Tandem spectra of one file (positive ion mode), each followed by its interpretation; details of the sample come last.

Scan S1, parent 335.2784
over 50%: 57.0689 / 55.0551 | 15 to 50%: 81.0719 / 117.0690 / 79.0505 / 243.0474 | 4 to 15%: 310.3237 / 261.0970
Best ion formula, uncertain: C18H39O5+. Confidence 0.65. Retention time: 2.4 min.
Peak assignments: 117.0690 C9H9+; 57.0689 C4H9+; 55.0551 C4H7+
Possible structures for C18H38O5 [M+H]+ (probability): 2-[2-[2-(2-decoxyethoxy)ethoxy]ethoxy]ethanol, CCCCCCCCCCOCCOCCOCCOCCO 0.14; something else 0.86

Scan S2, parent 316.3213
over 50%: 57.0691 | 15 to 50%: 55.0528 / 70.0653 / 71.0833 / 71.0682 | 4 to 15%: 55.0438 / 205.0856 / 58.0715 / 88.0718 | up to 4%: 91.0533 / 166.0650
[M+H]+ of C19H41NO2; a weak lead is 2-[2-hydroxyethyl(pentadecyl)amino]ethanol, CCCCCCCCCCCCCCCN(CCO)CCO or something close to it. Class: Organonitrogen compounds. Confidence 0.53. Retention time: 2.2 min.
Peak assignments: 70.0653 C4H8N+; 57.0691 C4H9+; 55.0528 C4H7+
Possible structures for C19H41NO2 [M+H]+ (probability): 2-[2-hydroxyethyl(pentadecyl)amino]ethanol, CCCCCCCCCCCCCCCN(CCO)CCO 0.53; something else 0.47

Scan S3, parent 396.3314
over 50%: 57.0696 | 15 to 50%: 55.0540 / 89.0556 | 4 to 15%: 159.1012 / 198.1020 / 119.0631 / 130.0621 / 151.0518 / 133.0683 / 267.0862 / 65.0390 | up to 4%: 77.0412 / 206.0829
Best ion formula, uncertain: C20H46NO6+. Confidence 0.68. Retention time: 2.3 min.
Peak assignments: 159.1012 C8H15O3+; 65.0390 C5H5+; 57.0696 C4H9+; 55.0540 C4H7+
Possible structures for C20H42O6 [M+NH4]+ (probability): 2-[2-[2-[2-(2-decoxyethoxy)ethoxy]ethoxy]ethoxy]ethanol, CCCCCCCCCCOCCOCCOCCOCCOCCO 0.16; CCCCC(CC)CCCOCCOCCOCCOCCOCCO 0.06; CCCCCCC(C)CCOCCOCCOCCOCCOCCO 0.04; something else 0.74

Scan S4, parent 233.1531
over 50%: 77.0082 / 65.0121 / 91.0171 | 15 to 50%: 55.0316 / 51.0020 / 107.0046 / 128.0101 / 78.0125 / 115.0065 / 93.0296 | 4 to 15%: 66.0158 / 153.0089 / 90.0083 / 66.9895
The ion is C15H21O2+. A better scan would help confirm this. Some main peaks are unassigned, so the spectrum may be mixed. Retention time: 2.2 min.

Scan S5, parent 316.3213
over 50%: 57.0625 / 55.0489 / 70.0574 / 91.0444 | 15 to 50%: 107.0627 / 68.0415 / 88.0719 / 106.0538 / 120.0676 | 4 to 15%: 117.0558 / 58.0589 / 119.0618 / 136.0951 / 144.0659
Best ion formula, uncertain: C19H42NO2+. A better scan would help confirm this. Some main peaks are unassigned, so the spectrum may be mixed. Retention time: 2.3 min.

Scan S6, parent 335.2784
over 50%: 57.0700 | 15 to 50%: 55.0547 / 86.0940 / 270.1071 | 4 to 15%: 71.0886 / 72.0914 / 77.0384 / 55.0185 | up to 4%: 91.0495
Best ion formula, uncertain: C18H39O5+. Confidence 0.72. Retention time: 2.4 min.
Peak assignments: 77.0384 C6H5+; 57.0700 C4H9+; 55.0547 C4H7+; 55.0185 C3H3O+
Possible structures for C18H38O5 [M+H]+ (probability): 2-[2-[2-(2-decoxyethoxy)ethoxy]ethoxy]ethanol, CCCCCCCCCCOCCOCCOCCOCCO 0.25; 2-[2-[2-[2-(8-methylnonoxy)ethoxy]ethoxy]ethoxy]ethanol, CC(C)CCCCCCCOCCOCCOCCOCCO 0.04; 2-[2-[2-[2-(3-methylnonoxy)ethoxy]ethoxy]ethoxy]ethanol, CCCCCCC(C)CCOCCOCCOCCOCCO 0.03; something else 0.68

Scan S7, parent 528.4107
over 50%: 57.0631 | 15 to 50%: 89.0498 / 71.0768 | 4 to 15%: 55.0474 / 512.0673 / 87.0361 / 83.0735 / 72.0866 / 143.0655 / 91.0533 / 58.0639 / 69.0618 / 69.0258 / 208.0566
Best ion formula, uncertain: C26H58NO9+. A better scan would help confirm this. Some main peaks are unassigned, so the spectrum may be mixed. Retention time: 2.3 min.

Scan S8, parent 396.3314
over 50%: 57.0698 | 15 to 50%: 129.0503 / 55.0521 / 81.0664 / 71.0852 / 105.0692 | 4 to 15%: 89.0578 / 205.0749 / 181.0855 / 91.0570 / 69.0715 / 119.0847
C20H46NO6+; most likely C20H42O6 as [M+NH4]+. No structure assigned. Class: Organooxygen compounds. A better scan would help confirm this. Confidence 0.71. Retention time: 2.4 min.
Peak assignments: 119.0847 C9H11+; 105.0692 C8H9+; 89.0578 C4H9O2+; 71.0852 C5H11+; 57.0698 C4H9+

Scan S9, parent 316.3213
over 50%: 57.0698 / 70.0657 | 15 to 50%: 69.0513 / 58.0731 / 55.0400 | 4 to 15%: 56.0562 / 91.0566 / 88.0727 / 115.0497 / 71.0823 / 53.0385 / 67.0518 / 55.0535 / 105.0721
[M+H]+ of C19H41NO2; a weak lead is 2-[2-hydroxyethyl(pentadecyl)amino]ethanol, CCCCCCCCCCCCCCCN(CCO)CCO or something close to it. Class: Organonitrogen compounds. A better scan would help confirm this. Confidence 0.51. Retention time: 2.2 min.
Peak assignments: 70.0657 C4H8N+; 57.0698 C4H9+; 55.0535 C4H7+; 53.0385 C4H5+
Possible structures for C19H41NO2 [M+H]+ (probability): 2-[2-hydroxyethyl(pentadecyl)amino]ethanol, CCCCCCCCCCCCCCCN(CCO)CCO 0.51; something else 0.49

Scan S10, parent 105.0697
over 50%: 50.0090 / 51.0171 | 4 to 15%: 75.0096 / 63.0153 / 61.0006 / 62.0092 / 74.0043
The ion is C8H9+. Some main peaks are unassigned, so the spectrum may be mixed. Retention time: 2.0 min.

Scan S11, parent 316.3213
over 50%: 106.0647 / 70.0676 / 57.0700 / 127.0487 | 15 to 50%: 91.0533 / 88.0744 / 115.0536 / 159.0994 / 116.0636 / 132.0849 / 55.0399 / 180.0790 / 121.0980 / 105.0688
The ion is C19H42NO2+. A better scan would help confirm this. Retention time: 2.3 min.

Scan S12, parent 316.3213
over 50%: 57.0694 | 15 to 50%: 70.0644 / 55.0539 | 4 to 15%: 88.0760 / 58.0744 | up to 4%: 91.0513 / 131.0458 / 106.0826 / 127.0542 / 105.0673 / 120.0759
[M+H]+ of C19H41NO2; a weak lead is 2-[2-hydroxyethyl(pentadecyl)amino]ethanol, CCCCCCCCCCCCCCCN(CCO)CCO or something close to it. Class: Organonitrogen compounds. Confidence 0.55. Retention time: 2.3 min.
Peak assignments: 88.0760 C4H10NO+; 70.0644 C4H8N+; 57.0694 C4H9+; 55.0539 C4H7+
Possible structures for C19H41NO2 [M+H]+ (probability): 2-[2-hydroxyethyl(pentadecyl)amino]ethanol, CCCCCCCCCCCCCCCN(CCO)CCO 0.55; something else 0.45

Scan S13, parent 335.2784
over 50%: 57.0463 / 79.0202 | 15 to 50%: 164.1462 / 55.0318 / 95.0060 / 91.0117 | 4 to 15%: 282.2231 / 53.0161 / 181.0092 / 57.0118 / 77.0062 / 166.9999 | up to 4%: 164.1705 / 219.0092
Best ion formula, uncertain: C18H39O5+. A better scan would help confirm this. Some main peaks are unassigned, so the spectrum may be mixed. Retention time: 2.4 min.

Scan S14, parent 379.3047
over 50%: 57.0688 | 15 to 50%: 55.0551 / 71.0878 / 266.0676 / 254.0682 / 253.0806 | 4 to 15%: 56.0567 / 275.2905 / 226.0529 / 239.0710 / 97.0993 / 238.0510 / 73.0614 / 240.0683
Best ion formula, uncertain: C20H43O6+. Another ion of the same compound would help confirm this. Confidence 0.75. Retention time: 2.3 min.
Peak assignments: 97.0993 C7H13+; 57.0688 C4H9+; 55.0551 C4H7+

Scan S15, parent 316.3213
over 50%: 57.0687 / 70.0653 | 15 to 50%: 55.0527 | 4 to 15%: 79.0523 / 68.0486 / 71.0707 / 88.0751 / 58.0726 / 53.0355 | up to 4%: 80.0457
[M+H]+ of C19H41NO2; a weak lead is 2-[2-hydroxyethyl(pentadecyl)amino]ethanol, CCCCCCCCCCCCCCCN(CCO)CCO or something close to it. Class: Organonitrogen compounds. Confidence 0.55. Retention time: 2.3 min.
Peak assignments: 88.0751 C4H10NO+; 79.0523 C6H7+; 70.0653 C4H8N+; 68.0486 C4H6N+; 57.0687 C4H9+; 55.0527 C4H7+
Possible structures for C19H41NO2 [M+H]+ (probability): 2-[2-hydroxyethyl(pentadecyl)amino]ethanol, CCCCCCCCCCCCCCCN(CCO)CCO 0.55; something else 0.45

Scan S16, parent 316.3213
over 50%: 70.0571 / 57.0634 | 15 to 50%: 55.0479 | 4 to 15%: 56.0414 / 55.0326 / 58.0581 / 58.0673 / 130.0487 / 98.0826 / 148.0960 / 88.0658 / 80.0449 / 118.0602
Best ion formula, uncertain: C19H42NO2+. A better scan would help confirm this. Some main peaks are unassigned, so the spectrum may be mixed. Retention time: 2.3 min.

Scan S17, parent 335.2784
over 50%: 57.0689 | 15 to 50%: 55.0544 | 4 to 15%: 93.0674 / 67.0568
C18H39O5+; most likely C18H38O5 as [M+H]+. No structure assigned. Class: Organooxygen compounds. A better scan would help confirm this. Confidence 0.92. Retention time: 2.4 min.
Peak assignments: 57.0689 C4H9+; 55.0544 C4H7+
Possible structures for C18H38O5 [M+H]+ (probability): 2-[2-[2-(2-decoxyethoxy)ethoxy]ethoxy]ethanol, CCCCCCCCCCOCCOCCOCCOCCO 0.42; 2-[2-[2-[2-(3-methylnonoxy)ethoxy]ethoxy]ethoxy]ethanol, CCCCCCC(C)CCOCCOCCOCCOCCO 0.05; something else 0.53

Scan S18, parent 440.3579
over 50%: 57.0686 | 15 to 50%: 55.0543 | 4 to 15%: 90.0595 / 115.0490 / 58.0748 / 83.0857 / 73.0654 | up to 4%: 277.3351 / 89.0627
C22H50NO7+; most likely C22H46O7 as [M+NH4]+. No structure assigned. Class: Organooxygen compounds. Confidence 0.82. Retention time: 2.3 min.
Peak assignments: 83.0857 C6H11+; 73.0654 C4H9O+; 57.0686 C4H9+; 55.0543 C4H7+
Possible structures for C22H46O7 [M+NH4]+ (probability): CCCCCCCCCCOCCOCCOCCOCCOCCOCCO 0.50; something else 0.50

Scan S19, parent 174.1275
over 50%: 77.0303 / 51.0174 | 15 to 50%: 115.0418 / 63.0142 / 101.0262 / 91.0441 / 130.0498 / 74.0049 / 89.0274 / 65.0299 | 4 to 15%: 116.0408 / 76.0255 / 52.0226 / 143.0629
Best ion formula, uncertain: C12H16N+. Some main peaks are unassigned, so the spectrum may be mixed. Retention time: 2.1 min.

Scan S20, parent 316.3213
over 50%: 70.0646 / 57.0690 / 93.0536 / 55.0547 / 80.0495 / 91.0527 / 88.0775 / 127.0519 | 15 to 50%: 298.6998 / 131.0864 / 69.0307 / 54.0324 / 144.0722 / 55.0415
Best ion formula, uncertain: C19H42NO2+. A better scan would help confirm this. Retention time: 2.3 min.

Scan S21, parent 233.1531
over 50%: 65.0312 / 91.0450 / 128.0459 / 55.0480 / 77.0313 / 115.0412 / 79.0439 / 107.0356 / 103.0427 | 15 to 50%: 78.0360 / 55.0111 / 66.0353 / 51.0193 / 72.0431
The ion is C15H21O2+. A better scan would help confirm this. Some main peaks are unassigned, so the spectrum may be mixed. Retention time: 2.2 min.

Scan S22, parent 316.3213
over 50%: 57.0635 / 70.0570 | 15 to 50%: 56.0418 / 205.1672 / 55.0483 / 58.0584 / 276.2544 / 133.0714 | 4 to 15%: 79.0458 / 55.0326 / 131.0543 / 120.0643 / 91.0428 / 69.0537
Best ion formula, uncertain: C19H42NO2+. A better scan would help confirm this. Some main peaks are unassigned, so the spectrum may be mixed. Retention time: 2.3 min.

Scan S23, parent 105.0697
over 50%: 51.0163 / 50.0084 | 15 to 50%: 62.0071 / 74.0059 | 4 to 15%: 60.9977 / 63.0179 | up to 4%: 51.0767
The ion is C8H9+. Some main peaks are unassigned, so the spectrum may be mixed. Retention time: 2.0 min.

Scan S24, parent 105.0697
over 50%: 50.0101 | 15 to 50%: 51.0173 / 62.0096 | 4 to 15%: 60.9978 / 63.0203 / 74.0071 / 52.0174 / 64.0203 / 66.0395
The ion is C8H9+. Some main peaks are unassigned, so the spectrum may be mixed. Retention time: 2.0 min.

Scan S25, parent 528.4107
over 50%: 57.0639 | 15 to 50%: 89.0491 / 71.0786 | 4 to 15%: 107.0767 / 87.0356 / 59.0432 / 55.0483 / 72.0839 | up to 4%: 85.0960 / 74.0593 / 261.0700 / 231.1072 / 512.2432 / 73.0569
Best ion formula, uncertain: C26H58NO9+. A better scan would help confirm this. Some main peaks are unassigned, so the spectrum may be mixed. Retention time: 2.3 min.

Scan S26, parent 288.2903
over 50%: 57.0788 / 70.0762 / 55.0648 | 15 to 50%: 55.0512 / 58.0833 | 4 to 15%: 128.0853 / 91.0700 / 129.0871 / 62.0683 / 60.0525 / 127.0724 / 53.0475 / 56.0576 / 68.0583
The ion is C17H38NO2+. A better scan would help confirm this. Some main peaks are unassigned, so the spectrum may be mixed. Retention time: 2.0 min.

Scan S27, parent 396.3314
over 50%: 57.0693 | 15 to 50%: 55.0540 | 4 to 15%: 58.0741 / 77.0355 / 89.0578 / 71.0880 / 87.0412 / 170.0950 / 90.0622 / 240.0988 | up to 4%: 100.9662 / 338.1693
Best ion formula, uncertain: C20H46NO6+. Confidence 0.68. Retention time: 2.4 min.
Peak assignments: 89.0578 C4H9O2+; 57.0693 C4H9+; 55.0540 C4H7+
Possible structures for C20H42O6 [M+NH4]+ (probability): 2-[2-[2-[2-(2-decoxyethoxy)ethoxy]ethoxy]ethoxy]ethanol, CCCCCCCCCCOCCOCCOCCOCCOCCO 0.16; CCCCC(CC)CCCOCCOCCOCCOCCOCCO 0.06; CCCCCCC(C)CCOCCOCCOCCOCCOCCO 0.04; something else 0.74

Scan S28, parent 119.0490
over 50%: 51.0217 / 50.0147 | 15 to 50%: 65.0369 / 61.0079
C8H7O+; most likely C8H6O as [M+H]+. No structure assigned. Confidence 0.90. Retention time: 2.2 min.
Peak assignments: 65.0369 C5H5+ (loss of C3H2O); 51.0217 C4H3+ (loss of C4H4O)
Possible structures for C8H6O [M+H]+ (probability): 1-but-1-en-3-ynoxybut-1-en-3-yne, C#CC=COC=CC#C 0.07; 1-ethenoxycyclohexa-1,3-dien-5-yne, C=COc1c#cccc1 0.04; something else 0.89

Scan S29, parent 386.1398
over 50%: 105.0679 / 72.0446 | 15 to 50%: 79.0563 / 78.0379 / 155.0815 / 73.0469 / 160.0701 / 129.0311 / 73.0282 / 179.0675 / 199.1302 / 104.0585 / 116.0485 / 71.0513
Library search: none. Formula: undetermined. Fragments with one fitting formula: 73.0282 C3H5O2+, 72.0446 C3H6NO+. Retention time: 2.2 min.

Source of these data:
Species: Antarctic bacteria
Mass spectrometer: Agilent QTOF
Study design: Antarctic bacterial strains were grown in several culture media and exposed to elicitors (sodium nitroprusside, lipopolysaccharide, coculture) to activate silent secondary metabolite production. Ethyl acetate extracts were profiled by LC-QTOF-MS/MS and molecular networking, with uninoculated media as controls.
Medium: ES
Title: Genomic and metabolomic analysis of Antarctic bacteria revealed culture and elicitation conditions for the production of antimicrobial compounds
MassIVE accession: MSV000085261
